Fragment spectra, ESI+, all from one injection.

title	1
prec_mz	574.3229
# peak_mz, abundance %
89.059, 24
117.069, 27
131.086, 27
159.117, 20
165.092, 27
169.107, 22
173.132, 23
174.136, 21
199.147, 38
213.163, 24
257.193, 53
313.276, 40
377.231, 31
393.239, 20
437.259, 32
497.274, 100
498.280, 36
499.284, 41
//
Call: Ion formula probably C28H48NO11+. This scan alone may not settle the call. Elutes at 5.5 min.

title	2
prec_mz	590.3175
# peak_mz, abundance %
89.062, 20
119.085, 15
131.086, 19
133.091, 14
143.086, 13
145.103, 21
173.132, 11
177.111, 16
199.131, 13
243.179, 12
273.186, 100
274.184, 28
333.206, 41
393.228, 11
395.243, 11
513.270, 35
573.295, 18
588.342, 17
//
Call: Ion formula probably C28H48NO12+. Elutes at 5.6 min.
Peaks: 119.085 C9H11+; 131.086 C10H11+; 143.086 C11H11+; 173.132 C13H17+; 273.186 C18H25O2+; 333.206 C20H29O4+; 393.228 C22H33O6+; 395.243 C22H35O6+; 513.270 C26H41O10+ loss of C2H7NO2

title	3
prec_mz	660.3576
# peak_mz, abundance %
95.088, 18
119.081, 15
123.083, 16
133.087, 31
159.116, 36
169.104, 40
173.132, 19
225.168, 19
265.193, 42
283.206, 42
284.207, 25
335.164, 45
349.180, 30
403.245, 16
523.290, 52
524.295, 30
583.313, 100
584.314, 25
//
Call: Ion formula probably C32H54NO13+. This scan alone may not settle the call. Elutes at 5.6 min.

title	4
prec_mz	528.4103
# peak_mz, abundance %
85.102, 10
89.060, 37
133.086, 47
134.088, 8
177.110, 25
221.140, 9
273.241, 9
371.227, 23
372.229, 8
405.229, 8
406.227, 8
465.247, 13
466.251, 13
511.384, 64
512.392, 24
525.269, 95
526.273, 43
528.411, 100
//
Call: Ion C26H58NO9+, likely [M+NH4]+ of C26H54O9; structure open. Elutes at 6.0 min.

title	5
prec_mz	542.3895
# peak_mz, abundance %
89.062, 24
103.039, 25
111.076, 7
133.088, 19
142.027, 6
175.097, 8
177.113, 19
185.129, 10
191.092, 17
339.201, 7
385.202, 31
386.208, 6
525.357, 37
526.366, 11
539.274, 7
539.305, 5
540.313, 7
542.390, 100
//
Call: Ion formula C26H56NO10+; adduct and structure open. This scan alone may not settle the call. Elutes at 6.0 min.

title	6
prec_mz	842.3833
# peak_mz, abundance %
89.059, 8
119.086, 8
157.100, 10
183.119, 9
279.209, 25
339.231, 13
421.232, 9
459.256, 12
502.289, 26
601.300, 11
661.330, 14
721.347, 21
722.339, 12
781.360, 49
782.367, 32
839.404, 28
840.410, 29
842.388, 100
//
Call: Small ions: 119.086 C9H11+. No confident formula. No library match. Elutes at 6.1 min.

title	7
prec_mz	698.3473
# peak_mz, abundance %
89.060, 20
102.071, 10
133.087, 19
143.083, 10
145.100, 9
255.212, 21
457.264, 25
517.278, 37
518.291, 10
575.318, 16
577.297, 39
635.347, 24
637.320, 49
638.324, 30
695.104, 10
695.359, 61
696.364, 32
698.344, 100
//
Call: Ion formula probably C33H54NaO14+. The selected precursor is its M+1 isotope peak. Elutes at 6.1 min.

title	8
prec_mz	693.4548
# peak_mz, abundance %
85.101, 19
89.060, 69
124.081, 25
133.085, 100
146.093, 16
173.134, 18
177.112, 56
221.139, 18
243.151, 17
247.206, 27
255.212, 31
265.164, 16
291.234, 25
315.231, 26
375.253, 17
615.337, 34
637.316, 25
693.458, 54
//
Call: Small ions: 89.060 C4H9O2+, 85.101 C6H13+. Commonly read as 89.060 (polyethylene glycol unit), though other structures fit. No confident formula. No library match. Elutes at 6.2 min.

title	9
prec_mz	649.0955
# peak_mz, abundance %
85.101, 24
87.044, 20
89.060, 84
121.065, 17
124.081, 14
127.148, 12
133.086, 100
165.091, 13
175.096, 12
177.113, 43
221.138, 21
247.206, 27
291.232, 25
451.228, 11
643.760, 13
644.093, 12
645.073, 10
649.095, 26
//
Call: Small ions: 127.148 C9H19+, 121.065 C8H9O+, 89.060 C4H9O2+, 87.044 C4H7O2+, 85.101 C6H13+. Commonly read as 89.060 (polyethylene glycol unit), though other structures fit. No confident formula. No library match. Elutes at 6.2 min.

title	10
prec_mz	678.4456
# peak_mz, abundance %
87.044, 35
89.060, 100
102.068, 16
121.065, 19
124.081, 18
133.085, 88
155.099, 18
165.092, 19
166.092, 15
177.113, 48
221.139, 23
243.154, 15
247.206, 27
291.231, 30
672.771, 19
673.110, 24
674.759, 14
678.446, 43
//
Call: Small ions: 121.065 C8H9O+, 89.060 C4H9O2+, 87.044 C4H7O2+. Commonly read as 89.060 (polyethylene glycol unit), though other structures fit. No confident formula. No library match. Elutes at 6.2 min.

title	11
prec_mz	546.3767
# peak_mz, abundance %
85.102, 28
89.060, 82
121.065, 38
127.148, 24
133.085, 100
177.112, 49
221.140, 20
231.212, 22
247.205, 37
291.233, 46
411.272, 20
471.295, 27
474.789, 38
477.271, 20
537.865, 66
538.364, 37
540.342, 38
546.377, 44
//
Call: Small ions: 127.148 C9H19+, 121.065 C8H9O+, 89.060 C4H9O2+, 85.102 C6H13+. Commonly read as 89.060 (polyethylene glycol unit), though other structures fit. No confident formula. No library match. Elutes at 6.4 min.

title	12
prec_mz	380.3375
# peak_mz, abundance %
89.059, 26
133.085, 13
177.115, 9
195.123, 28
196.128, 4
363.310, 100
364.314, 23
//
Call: Tentatively 3,6,9,12-Tetraoxatetracosan-1-ol, CCCCCCCCCCCCOCCOCCOCCOCCO or a related isomer (C20H42O5, [M+NH4]+). Likely class: Organooxygen compounds. This scan alone may not settle the call. Elutes at 6.7 min.
Peaks: 195.123 C8H19O5+; 363.310 C20H43O5+ loss of NH3
Ranked candidates for C20H42O5 [M+NH4]+: 3,6,9,12-Tetraoxatetracosan-1-ol, CCCCCCCCCCCCOCCOCCOCCOCCO: 0.58; 2-[2-[2-[2-(10-methylundecoxy)ethoxy]ethoxy]ethoxy]ethanol, CC(C)CCCCCCCCCOCCOCCOCCOCCO: 0.06; 2-[2-[2-[2-(3-methylundecoxy)ethoxy]ethoxy]ethoxy]ethanol, CCCCCCCCC(C)CCOCCOCCOCCOCCO: 0.03; 2-[2-[2-[2-(9-methylundecoxy)ethoxy]ethoxy]ethoxy]ethanol, CCC(C)CCCCCCCCOCCOCCOCCOCCO: 0.03; none of these: 0.30

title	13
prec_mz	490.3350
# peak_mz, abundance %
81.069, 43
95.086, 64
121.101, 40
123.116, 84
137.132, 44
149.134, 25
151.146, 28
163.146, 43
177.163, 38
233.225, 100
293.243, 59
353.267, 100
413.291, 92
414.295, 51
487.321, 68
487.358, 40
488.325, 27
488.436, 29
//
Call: Ion formula C25H48NO8+; adduct and structure open. This scan alone may not settle the call. Elutes at 6.7 min.

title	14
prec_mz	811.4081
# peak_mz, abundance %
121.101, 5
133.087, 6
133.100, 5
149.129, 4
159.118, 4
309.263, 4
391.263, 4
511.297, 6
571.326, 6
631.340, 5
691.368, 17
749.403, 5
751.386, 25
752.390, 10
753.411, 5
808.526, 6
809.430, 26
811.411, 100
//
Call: Ion formula probably C39H64NaO16+. This scan alone may not settle the call. Elutes at 6.8 min.
Peaks: 121.101 C9H13+; 159.118 C12H15+; 391.263 C27H35O2+; 571.326 C31H48NaO8+; 751.386 C37H60NaO14+ loss of C2H4O2; 811.411 C39H64NaO16+ (precursor)

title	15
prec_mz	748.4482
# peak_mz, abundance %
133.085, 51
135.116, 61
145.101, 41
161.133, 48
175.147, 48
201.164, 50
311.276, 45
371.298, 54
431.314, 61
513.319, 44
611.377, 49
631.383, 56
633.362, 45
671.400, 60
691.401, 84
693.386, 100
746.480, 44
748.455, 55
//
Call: Small ions: 161.133 C12H17+, 145.101 C11H13+, 135.116 C10H15+. No confident formula. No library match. Elutes at 6.8 min.

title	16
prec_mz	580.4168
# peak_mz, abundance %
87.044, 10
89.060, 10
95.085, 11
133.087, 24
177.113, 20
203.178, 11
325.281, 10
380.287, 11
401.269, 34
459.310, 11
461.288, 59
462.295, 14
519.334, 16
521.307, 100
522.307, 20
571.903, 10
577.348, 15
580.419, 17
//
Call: Small ions: 95.085 C7H11+, 89.060 C4H9O2+, 87.044 C4H7O2+. No confident formula. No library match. Elutes at 6.8 min.

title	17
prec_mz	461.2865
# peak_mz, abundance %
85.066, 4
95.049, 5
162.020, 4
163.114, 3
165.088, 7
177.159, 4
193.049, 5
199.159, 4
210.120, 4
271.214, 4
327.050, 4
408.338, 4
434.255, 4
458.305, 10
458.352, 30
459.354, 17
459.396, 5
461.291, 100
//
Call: Small ions: 95.049 C6H7O+, 85.066 C5H9O+. No confident formula. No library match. Elutes at 7.3 min.

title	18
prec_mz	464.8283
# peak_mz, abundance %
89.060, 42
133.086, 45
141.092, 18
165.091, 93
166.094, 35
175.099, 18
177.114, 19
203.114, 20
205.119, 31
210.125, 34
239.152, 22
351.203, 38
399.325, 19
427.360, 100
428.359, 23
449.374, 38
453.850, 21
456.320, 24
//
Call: Small ions: 89.060 C4H9O2+. Commonly read as 89.060 (polyethylene glycol unit), though other structures fit. No confident formula. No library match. Elutes at 7.5 min.

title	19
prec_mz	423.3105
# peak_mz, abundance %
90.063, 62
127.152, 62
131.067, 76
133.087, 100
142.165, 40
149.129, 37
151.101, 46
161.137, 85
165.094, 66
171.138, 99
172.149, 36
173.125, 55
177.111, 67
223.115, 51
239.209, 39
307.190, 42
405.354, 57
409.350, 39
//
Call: Ion formula probably C25H43O5+. Much of the strong signal is not assigned to this ion. Elutes at 7.5 min.

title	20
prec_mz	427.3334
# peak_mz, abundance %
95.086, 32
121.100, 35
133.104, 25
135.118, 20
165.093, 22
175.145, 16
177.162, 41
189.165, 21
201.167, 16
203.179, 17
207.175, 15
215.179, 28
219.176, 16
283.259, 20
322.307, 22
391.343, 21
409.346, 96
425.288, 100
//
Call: Small ions: 95.086 C7H11+. No confident formula. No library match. Elutes at 7.6 min.

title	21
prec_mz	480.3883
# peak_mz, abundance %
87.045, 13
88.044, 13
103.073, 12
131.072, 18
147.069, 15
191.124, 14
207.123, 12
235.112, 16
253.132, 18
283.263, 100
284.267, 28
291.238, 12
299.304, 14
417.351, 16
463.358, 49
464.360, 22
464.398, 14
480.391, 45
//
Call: Small ions: 87.045 C4H7O2+. No confident formula. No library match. Elutes at 7.6 min.

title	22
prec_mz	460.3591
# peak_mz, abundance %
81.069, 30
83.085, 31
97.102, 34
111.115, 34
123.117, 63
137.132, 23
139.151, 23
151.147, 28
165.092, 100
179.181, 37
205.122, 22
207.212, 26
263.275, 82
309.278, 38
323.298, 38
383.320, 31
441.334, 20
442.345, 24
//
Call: Small ions: 137.132 C10H17+, 123.117 C9H15+, 97.102 C7H13+, 83.085 C6H11+, 81.069 C6H9+. No confident formula. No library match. Elutes at 7.8 min.

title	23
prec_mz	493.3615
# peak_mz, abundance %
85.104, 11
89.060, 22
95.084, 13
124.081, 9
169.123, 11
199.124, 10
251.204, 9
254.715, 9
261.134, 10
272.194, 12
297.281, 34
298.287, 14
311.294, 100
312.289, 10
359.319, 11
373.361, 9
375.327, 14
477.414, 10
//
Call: Small ions: 169.123 C10H17O2+, 89.060 C4H9O2+. Commonly read as 89.060 (polyethylene glycol unit), though other structures fit. No confident formula. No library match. Elutes at 8.0 min.

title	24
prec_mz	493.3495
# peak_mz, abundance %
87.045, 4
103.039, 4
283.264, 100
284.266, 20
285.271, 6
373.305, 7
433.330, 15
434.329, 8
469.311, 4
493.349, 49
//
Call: Ion formula probably C27H50NaO6+. This scan alone may not settle the call. Elutes at 8.3 min.
Peaks: 103.039 C4H7O3+; 283.264 C18H35O2+; 433.330 C25H46NaO4+ loss of C2H4O2

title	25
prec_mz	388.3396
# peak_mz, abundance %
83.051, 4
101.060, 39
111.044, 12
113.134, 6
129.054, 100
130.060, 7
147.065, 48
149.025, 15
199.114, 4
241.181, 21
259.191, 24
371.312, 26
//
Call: Small ions: 111.044 C6H7O2+, 101.060 C5H9O2+. No confident formula. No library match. Elutes at 8.4 min.

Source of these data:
Species: Homo sapiens
Mass spectrometer: maXis
Study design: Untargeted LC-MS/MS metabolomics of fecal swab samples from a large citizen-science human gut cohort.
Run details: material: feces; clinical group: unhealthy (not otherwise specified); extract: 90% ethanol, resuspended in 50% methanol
Data set: AmericanGut3K dataset
Keywords: Fecal
Repository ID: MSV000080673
